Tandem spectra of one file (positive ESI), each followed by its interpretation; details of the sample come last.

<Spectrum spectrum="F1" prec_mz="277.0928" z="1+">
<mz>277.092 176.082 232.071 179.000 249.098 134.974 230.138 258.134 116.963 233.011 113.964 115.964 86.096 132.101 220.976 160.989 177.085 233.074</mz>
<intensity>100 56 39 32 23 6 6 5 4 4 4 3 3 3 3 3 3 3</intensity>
<assignment>"C12H13N4O4+ precursor" "C9H10N3O+" "C11H10N3O3+ (loss of CH3NO)" "" "C11H13N4O3+ (loss of CO)" "" "" "" "" "" "" "" "" "" "" "" "" ""</assignment>
</Spectrum>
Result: Ion formula probably C12H13N4O4+. RT 28 s.

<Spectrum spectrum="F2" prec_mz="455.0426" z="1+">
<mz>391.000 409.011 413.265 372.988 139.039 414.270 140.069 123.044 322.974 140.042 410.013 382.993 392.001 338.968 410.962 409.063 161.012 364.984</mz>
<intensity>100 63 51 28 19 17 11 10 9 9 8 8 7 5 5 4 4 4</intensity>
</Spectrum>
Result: Fragments with one fitting formula: 139.039 C7H7O3+, 123.044 C7H7O2+. RT 58 s.

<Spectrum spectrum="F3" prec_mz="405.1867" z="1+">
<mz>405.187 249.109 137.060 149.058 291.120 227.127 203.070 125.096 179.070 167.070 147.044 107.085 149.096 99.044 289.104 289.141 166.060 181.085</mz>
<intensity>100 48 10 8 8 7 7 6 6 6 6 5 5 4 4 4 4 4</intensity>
<assignment>"C20H30NaO7+ precursor" "C12H18NaO4+" "C8H9O2+" "" "C14H20NaO5+" "C12H19O4+" "C12H11O3+" "C8H13O+" "C10H11O3+" "C9H11O3+" "C9H7O2+" "C8H11+" "C10H13O+" "C5H7O2+" "C14H18NaO5+" "C15H22NaO4+" "" "C10H13O3+"</assignment>
</Spectrum>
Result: Ion C20H30NaO7+, likely [M+Na]+ of C20H30O7; structure open. RT 264 s.
Ranked candidates for C20H30O7 [M+Na]+: Botcinin I, CCCCC(=O)C=CC(=O)OC1C(C)OC2(C)C(O)C(C)C(=O)OC2C1C, p=32%; other, p=68%

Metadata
Source given for the study: built environment
Acquired on: Q Exactive
Study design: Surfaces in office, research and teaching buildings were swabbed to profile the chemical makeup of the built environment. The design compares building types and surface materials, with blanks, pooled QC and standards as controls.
This injection: extract: 50% ethanol; material: linoleum surface swab; setting: office building; method: C18 positive ESI Q Exactive Plus; surface location: floor_addIfOfficeOrLab
Data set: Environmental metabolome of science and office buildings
